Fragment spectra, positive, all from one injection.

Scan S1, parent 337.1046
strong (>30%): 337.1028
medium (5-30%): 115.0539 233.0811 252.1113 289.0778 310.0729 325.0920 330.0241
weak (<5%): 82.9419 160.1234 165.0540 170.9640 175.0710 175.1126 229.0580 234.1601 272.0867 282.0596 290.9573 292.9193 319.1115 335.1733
The ion is C18H18NaO5+. Another ion of the same compound would help confirm this. It comes off at 4.9 min.

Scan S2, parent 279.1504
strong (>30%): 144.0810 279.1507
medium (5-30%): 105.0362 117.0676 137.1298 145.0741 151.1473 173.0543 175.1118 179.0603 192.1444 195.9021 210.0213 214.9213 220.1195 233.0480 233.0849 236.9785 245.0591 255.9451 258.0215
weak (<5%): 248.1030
C18H19N2O+; most likely C18H18N2O as [M+H]+. No structure assigned. This scan alone may not settle the call. It comes off at 5.0 min.
Peak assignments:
279.1507: C18H19N2O+ (precursor)
179.0603: C12H7N2+
175.1118: C12H15O+
144.0810: C10H10N+
Structure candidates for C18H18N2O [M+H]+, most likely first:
N-[2-(1H-indol-3-yl)ethyl]-2-phenylacetamide, O=C(Cc1ccccc1)NCCc1c[nH]c2ccccc12, p=0.21
other, p=0.79

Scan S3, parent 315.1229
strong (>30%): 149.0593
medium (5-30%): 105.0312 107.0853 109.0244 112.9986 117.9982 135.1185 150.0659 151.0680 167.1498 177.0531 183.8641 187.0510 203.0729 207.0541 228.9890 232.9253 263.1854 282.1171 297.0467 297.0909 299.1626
Ion formula probably C18H19O5+. Some main peaks are unassigned, so the spectrum may be mixed. It comes off at 5.0 min.

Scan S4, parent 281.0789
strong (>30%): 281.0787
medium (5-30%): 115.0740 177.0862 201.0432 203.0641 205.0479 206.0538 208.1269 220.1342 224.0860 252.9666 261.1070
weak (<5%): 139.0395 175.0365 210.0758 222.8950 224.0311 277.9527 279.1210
The ion is C15H14NaO4+. Another ion of the same compound would help confirm this. It comes off at 5.1 min.

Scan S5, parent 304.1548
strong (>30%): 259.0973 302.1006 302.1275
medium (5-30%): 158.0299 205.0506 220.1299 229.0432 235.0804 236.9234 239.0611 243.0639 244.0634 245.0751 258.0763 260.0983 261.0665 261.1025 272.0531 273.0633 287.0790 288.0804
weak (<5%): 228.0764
Ion formula probably C17H22NO4+. This scan alone may not settle the call. Some main peaks are unassigned, so the spectrum may be mixed. It comes off at 5.1 min.

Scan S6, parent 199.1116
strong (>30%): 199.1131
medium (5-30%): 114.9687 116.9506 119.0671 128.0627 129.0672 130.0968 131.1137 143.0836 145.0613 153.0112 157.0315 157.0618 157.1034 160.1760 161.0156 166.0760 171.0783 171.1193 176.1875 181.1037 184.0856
The ion is C14H15O+. This scan alone may not settle the call. It comes off at 5.1 min.

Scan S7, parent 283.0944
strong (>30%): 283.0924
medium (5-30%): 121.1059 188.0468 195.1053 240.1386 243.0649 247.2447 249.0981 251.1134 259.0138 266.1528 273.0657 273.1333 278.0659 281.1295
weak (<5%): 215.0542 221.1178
The ion is C15H16NaO4+. Another ion of the same compound would help confirm this. It comes off at 5.1 min.

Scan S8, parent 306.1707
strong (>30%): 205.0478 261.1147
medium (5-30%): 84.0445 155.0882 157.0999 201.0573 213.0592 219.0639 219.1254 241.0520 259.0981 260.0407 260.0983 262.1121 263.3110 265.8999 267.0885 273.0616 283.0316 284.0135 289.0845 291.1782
Ion formula probably C17H24NO4+. This scan alone may not settle the call. It comes off at 5.1 min.

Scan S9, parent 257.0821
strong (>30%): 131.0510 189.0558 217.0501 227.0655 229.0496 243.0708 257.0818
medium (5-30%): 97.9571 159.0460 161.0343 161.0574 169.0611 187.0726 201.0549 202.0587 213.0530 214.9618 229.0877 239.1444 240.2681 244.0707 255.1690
Ion formula probably C15H13O4+. It comes off at 5.1 min.

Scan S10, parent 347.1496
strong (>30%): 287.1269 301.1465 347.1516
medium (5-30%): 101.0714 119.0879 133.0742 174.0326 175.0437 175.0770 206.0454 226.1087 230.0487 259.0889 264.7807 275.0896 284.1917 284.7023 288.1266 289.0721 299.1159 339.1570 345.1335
[M+H]+ of C19H22O6, probably COc1cc2c(c3oc(=O)c(CCC(=O)O)c(C)c13)CCC(C)(C)O2. It comes off at 5.2 min.
Peak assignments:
347.1516: C19H23O6+ (precursor)
301.1465: C18H21O4+
289.0721: C15H13O6+
287.1269: C17H19O4+ (piece *Cc1c(C)c2c(OC)cc3c(c2oc1=O)CCC(C)(C)O3)
275.0896: C15H15O5+
175.0770: C11H11O2+
Structure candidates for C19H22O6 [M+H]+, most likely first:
COc1cc2c(c3oc(=O)c(CCC(=O)O)c(C)c13)CCC(C)(C)O2, p=0.71
other, p=0.29

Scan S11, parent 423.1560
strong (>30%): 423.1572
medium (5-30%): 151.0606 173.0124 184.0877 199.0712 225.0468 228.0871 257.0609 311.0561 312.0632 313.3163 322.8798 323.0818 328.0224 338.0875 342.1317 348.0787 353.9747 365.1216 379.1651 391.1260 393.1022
Ion formula probably C23H23N2O6+. This scan alone may not settle the call. It comes off at 5.2 min.
Peak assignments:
423.1572: C23H23N2O6+ (precursor)
391.1260: C22H19N2O5+
379.1651: C22H23N2O4+
342.1317: C19H20NO5+
323.0818: C21H11N2O2+
311.0561: C17H11O6+
228.0871: C10H14NO5+
199.0712: C8H11N2O4+
151.0606: C5H11O5+

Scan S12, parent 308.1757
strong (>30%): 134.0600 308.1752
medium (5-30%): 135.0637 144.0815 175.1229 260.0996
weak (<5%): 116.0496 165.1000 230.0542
[M+H]+ of C19H21N3O, probably Evodiamide, CNc1ccccc1C(=O)N(C)CCc1c[nH]c2ccccc12. It comes off at 5.2 min.
Peak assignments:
308.1752: C19H22N3O+ (precursor)
175.1229: C11H15N2+ (piece *N(C)CCc1c[nH]c2ccccc12)
144.0815: C10H10N+ (piece *CCc1c[nH]c2ccccc12)
134.0600: C8H8NO+ (piece *C(=O)c1ccccc1NC)
Structure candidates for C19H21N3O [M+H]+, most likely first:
Evodiamide, CNc1ccccc1C(=O)N(C)CCc1c[nH]c2ccccc12, p=0.73
other, p=0.27

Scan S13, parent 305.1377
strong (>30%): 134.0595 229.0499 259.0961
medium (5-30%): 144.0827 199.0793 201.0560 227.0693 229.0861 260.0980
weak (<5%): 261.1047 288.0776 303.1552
C17H21O5+; most likely C17H20O5 as [M+H]+. No structure assigned. Some main peaks are unassigned, so the spectrum may be mixed. It comes off at 5.2 min.

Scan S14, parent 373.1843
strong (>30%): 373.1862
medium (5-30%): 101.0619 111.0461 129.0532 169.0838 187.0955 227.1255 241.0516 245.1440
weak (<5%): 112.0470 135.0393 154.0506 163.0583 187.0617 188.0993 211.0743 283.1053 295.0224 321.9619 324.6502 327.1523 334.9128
The ion is C18H29O8+. This scan alone may not settle the call. It comes off at 5.2 min.

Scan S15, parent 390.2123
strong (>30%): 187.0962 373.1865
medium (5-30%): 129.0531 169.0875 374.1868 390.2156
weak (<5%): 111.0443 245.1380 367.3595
C18H32NO8+; most likely C18H28O8 as [M+NH4]+. No structure assigned. This scan alone may not settle the call. It comes off at 5.2 min.
Peak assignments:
390.2156: C18H32NO8+ (precursor)
373.1865: C18H29O8+
245.1380: C12H21O5+
187.0962: C9H15O4+
169.0875: C9H13O3+

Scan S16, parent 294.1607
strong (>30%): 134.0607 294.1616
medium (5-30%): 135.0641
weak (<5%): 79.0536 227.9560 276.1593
C18H20N3O+; most likely C18H19N3O as [M+H]+. No structure assigned. This scan alone may not settle the call. It comes off at 5.2 min.
Peak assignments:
294.1616: C18H20N3O+ (precursor)
134.0607: C8H8NO+
Structure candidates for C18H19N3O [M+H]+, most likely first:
N-[2-(1H-indol-3-yl)ethyl]-2-(methylamino)benzamide, CNc1ccccc1C(=O)NCCc1c[nH]c2ccccc12, p=0.16
3-[(2-propylbenzimidazol-1-yl)methyl]benzamide, CCCc1nc2ccccc2n1Cc1cccc(C(N)=O)c1, p=0.05
2-[(2-propylbenzimidazol-1-yl)methyl]benzamide, CCCc1nc2ccccc2n1Cc1ccccc1C(N)=O, p=0.03
other, p=0.76

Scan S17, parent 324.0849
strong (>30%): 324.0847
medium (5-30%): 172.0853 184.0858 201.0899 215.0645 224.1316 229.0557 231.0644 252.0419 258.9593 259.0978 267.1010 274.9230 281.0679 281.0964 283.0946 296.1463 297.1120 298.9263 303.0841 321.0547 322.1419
The ion is C16H15NNaO5+. Another ion of the same compound would help confirm this. It comes off at 5.3 min.

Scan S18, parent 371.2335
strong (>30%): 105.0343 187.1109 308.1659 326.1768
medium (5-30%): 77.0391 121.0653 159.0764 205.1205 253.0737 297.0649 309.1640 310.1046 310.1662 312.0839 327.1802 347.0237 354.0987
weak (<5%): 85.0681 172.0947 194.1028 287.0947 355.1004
Ion formula probably C22H31N2O3+. It comes off at 5.3 min.
Peak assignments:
326.1768: C20H24NO3+
308.1659: C20H22NO2+
187.1109: C13H15O+
159.0764: C6H11N2O3+
121.0653: C8H9O+
105.0343: C7H5O+
77.0391: C6H5+

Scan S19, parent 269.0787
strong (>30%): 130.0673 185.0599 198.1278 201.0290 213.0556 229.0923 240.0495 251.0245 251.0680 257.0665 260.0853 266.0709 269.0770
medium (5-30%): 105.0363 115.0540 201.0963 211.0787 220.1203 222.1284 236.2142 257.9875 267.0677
Ion formula probably C14H14NaO4+. This scan alone may not settle the call. Some main peaks are unassigned, so the spectrum may be mixed. It comes off at 5.4 min.

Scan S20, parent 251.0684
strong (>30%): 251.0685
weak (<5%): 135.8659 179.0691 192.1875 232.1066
The ion is C14H12NaO3+. Another ion of the same compound would help confirm this. It comes off at 5.4 min.

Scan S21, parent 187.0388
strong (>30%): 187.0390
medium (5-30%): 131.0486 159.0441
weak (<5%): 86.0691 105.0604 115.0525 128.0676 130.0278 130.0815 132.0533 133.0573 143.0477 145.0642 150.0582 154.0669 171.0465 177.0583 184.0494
C11H7O3+; most likely C11H6O3 as [M+H]+. No structure assigned. Class: Coumarins and derivatives. This scan alone may not settle the call. It comes off at 5.5 min.
Peak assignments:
187.0390: C11H7O3+ (precursor)
159.0441: C10H7O2+
131.0486: C9H7O+
Structure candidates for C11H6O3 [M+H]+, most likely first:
angelicin, O=c1ccc2ccc3occc3c2o1, p=0.18
Pseudoisopsoralen, O=c1ccc2ccc3ccoc3c2o1, p=0.09
Psoralen, O=c1ccc2cc3ccoc3cc2o1, p=0.07
pyrano[3,2-b][1]benzofuran-2-one, O=c1ccc2oc3ccccc3c2o1, p=0.07
furo[2,3-f]chromen-9-one, O=c1ccoc2ccc3ccoc3c12, p=0.06
other, p=0.53

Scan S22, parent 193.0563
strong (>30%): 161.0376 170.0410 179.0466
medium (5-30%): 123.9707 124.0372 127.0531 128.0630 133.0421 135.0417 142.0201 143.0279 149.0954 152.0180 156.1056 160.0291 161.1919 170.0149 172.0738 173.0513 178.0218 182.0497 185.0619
Likely calcium adduct ion: CaC6H17O2S+. It comes off at 5.5 min.

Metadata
Sample origin: Citrus sinensis
Acquired on: maXis 4G
Preparation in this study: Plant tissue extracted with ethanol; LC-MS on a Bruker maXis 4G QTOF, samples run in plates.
Genotype: rootstock: Swingle
Hlb disease rating: 1
Strain: Hamlin
Material: Roots
Health: Survivor
Title: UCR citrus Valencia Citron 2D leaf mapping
